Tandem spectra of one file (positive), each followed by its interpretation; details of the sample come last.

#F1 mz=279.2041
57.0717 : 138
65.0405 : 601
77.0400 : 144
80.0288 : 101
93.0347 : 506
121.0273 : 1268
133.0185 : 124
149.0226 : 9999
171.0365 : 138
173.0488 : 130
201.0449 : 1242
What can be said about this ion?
Composition C14H28N2NaO2+; not identified further. This ion alone may not settle the call. RT = 20.2 min

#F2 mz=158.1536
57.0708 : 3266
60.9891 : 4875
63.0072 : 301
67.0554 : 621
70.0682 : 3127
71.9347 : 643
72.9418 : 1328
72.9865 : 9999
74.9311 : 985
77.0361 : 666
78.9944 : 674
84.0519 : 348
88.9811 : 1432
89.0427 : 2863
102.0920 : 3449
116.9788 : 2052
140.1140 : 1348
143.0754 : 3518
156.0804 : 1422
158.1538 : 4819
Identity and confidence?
Best ion formula, uncertain: C9H20NO+. This scan alone may not settle the call. Some main peaks are unassigned, so the spectrum may be mixed. RT = 21.2 min

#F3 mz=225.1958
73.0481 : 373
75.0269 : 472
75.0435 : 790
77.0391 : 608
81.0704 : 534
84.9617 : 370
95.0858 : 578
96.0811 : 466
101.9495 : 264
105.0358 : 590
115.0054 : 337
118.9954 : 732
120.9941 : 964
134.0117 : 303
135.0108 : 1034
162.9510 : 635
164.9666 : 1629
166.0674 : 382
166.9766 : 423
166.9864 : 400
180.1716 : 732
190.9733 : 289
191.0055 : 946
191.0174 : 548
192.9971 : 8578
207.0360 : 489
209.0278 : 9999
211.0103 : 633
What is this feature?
Best ion formula, uncertain: C13H25N2O+. This spectrum alone may not be enough to confirm it. Some main peaks are unassigned, so the spectrum may be mixed. RT = 21.6 min

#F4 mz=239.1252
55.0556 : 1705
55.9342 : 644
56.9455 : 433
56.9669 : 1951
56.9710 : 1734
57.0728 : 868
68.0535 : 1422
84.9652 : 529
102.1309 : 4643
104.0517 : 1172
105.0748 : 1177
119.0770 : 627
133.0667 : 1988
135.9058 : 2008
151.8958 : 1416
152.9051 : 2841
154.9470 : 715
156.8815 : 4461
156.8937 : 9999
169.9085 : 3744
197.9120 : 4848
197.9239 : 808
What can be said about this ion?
Composition C11H20NaO4+; not identified further. This ion alone may not settle the call. Some main peaks are unassigned, so the spectrum may be mixed. RT = 21.0 min

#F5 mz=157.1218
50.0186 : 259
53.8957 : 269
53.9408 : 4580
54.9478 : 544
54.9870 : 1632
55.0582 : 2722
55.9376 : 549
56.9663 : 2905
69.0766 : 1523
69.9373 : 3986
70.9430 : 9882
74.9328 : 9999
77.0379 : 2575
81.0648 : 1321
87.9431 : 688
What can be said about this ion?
Ion C9H17O2+, likely [M+H]+ of C9H16O2; structure open. Some main peaks are unassigned, so the spectrum may be mixed. RT = 20.8 min

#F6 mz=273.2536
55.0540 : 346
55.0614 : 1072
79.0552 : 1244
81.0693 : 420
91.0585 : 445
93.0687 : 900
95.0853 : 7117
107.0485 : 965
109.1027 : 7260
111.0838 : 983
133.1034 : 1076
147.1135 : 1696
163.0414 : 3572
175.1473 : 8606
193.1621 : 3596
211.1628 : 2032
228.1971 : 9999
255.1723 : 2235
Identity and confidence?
Neutral losses: C2H7N to 228.1971. Low-mass fragments fit 95.0853 C7H11+. RT = 21.6 min

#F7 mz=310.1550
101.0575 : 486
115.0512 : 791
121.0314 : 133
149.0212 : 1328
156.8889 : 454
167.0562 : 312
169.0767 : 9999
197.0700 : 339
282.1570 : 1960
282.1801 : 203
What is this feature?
Candidate ion formulas, none certain: C18H20N3O2+ 0.33. RT = 20.2 min

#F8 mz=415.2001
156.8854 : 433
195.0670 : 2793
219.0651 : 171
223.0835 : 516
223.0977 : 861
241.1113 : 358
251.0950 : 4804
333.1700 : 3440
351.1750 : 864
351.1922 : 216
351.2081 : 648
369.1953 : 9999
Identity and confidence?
Neutral losses: CH2O2 to 369.1953. Candidate ion formulas, none certain: C18H31N4O5S+ 0.32. RT = 20.3 min

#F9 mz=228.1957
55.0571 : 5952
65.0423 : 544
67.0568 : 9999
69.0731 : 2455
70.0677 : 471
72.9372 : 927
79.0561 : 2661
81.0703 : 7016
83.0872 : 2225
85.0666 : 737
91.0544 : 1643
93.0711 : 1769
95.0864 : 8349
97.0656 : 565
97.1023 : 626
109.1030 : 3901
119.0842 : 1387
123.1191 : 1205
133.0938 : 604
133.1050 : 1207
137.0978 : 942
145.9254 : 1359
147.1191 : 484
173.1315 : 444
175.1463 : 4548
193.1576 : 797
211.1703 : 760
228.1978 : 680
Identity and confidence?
Composition C13H26NO2+; not identified further. This scan alone may not settle the call. Some main peaks are unassigned, so the spectrum may be mixed. RT = 21.6 min

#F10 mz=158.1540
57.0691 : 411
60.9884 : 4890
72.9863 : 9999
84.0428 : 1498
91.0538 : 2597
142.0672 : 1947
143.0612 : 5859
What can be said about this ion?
Best ion formula, uncertain: C9H20NO+. Some main peaks are unassigned, so the spectrum may be mixed. RT = 21.1 min

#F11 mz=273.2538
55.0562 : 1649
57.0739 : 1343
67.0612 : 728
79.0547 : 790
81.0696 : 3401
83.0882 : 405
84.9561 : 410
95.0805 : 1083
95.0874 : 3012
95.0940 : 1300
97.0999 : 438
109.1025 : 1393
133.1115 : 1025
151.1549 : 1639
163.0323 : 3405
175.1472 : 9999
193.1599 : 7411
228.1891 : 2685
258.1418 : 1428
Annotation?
Low-mass fragments fit 81.0696 C6H9+. RT = 21.7 min

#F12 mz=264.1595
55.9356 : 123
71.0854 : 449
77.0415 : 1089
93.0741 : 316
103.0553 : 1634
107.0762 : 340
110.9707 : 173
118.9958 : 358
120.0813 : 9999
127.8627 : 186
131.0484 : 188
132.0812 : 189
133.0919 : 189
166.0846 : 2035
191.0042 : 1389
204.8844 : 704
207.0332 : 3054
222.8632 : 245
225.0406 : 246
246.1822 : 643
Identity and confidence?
Likely Phe-C6:0, CCCCCC(=O)NC(Cc1ccccc1)C(=O)O or a close isomer (C15H21NO3, [M+H]+). This scan alone may not settle the call. Estimated probability 0.70. RT = 21.2 min.
Chance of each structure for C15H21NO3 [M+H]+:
- Phe-C6:0, CCCCCC(=O)NC(Cc1ccccc1)C(=O)O 0.37
- 2-(4-methylpentanoylamino)-3-phenylpropanoic acid, CC(C)CCC(=O)NC(Cc1ccccc1)C(=O)O 0.22
- something else 0.41
Annotated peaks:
- 71.0854 = C5H11+
- 103.0553 = C8H7+
- 120.0813 = C8H10N+

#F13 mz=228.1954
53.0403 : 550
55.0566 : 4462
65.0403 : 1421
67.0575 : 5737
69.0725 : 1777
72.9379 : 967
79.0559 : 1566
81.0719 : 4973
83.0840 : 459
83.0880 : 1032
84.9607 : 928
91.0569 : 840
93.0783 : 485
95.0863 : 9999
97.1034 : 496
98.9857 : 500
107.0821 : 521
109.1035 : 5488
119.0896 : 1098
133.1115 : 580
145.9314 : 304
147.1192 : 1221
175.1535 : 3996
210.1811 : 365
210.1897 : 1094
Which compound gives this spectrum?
Composition C13H26NO2+; not identified further. Some main peaks are unassigned, so the spectrum may be mixed. RT = 21.5 min

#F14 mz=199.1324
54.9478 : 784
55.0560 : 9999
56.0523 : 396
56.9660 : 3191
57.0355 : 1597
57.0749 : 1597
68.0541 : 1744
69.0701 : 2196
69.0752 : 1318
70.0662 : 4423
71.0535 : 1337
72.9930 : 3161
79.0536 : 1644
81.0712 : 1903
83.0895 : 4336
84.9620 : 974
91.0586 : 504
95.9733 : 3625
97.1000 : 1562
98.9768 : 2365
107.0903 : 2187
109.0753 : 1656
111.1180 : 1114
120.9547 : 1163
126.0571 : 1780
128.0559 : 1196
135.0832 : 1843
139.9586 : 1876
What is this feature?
Low-mass fragments fit 79.0536 C6H7+, 72.9930 C2HO3+, 69.0701 C5H9+. RT = 21.0 min

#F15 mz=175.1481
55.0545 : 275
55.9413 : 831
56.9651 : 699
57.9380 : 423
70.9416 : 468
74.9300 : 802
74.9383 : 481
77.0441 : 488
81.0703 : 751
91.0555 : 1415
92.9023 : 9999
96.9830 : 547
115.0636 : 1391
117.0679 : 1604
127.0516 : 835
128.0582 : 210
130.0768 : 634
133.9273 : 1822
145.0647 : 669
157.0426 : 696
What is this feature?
Best ion formula, uncertain: C13H19+. Possibly formed in the source. Some main peaks are unassigned, so the spectrum may be mixed. RT = 21.7 min

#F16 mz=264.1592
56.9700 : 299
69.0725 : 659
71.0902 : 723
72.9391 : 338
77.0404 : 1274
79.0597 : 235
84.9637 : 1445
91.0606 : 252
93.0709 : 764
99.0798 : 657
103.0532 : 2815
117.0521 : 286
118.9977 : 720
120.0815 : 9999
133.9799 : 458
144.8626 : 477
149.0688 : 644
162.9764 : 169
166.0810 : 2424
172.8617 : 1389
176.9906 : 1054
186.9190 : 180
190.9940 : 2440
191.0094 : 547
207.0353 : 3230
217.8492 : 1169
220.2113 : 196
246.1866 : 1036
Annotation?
Likely Phe-C6:0, CCCCCC(=O)NC(Cc1ccccc1)C(=O)O or a close isomer (C15H21NO3, [M+H]+). Some main peaks are unassigned, so the spectrum may be mixed. RT = 21.1 min

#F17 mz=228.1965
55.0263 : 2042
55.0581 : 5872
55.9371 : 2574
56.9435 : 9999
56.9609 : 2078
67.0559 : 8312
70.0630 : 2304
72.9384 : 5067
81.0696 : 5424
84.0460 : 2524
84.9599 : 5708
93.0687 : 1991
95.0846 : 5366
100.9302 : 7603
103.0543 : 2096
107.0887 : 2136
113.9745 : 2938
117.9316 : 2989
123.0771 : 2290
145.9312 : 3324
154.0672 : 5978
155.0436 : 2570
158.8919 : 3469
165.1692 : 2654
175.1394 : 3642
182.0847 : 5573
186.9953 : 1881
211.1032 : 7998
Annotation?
Best ion formula, uncertain: C13H26NO2+. This scan alone may not settle the call. Some main peaks are unassigned, so the spectrum may be mixed. RT = 21.3 min

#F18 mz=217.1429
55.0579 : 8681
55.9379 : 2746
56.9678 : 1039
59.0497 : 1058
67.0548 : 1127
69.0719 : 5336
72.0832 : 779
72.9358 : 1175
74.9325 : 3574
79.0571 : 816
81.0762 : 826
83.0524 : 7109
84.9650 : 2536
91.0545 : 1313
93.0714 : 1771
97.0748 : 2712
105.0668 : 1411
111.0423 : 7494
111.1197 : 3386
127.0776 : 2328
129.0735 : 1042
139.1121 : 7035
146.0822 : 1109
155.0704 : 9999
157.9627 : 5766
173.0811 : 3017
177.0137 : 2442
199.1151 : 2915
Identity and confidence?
Best ion formula, uncertain: C11H21O4+. Some main peaks are unassigned, so the spectrum may be mixed. RT = 20.8 min

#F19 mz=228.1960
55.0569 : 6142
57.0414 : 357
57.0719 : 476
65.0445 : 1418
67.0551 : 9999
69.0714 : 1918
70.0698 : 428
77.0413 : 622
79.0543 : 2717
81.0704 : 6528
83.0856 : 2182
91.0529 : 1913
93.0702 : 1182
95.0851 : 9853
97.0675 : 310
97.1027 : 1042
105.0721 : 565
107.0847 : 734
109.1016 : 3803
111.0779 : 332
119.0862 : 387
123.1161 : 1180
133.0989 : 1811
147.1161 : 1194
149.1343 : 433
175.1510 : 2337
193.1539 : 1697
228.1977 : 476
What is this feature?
Composition C13H26NO2+; not identified further. This scan alone may not settle the call. Estimated probability 0.94. RT = 21.7 min.
Annotated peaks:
- 67.0551 = C5H7+
- 79.0543 = C6H7+
- 81.0704 = C6H9+
- 83.0856 = C6H11+
- 93.0702 = C7H9+
- 95.0851 = C7H11+
- 107.0847 = C8H11+
- 109.1016 = C8H13+
- 123.1161 = C9H15+
- 147.1161 = C11H15+
- 228.1977 = precursor

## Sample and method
Source given for the study: vinegar
Instrument: Agilent 5977B,  TripleTOF5600
Material: commercial vinegar
Title: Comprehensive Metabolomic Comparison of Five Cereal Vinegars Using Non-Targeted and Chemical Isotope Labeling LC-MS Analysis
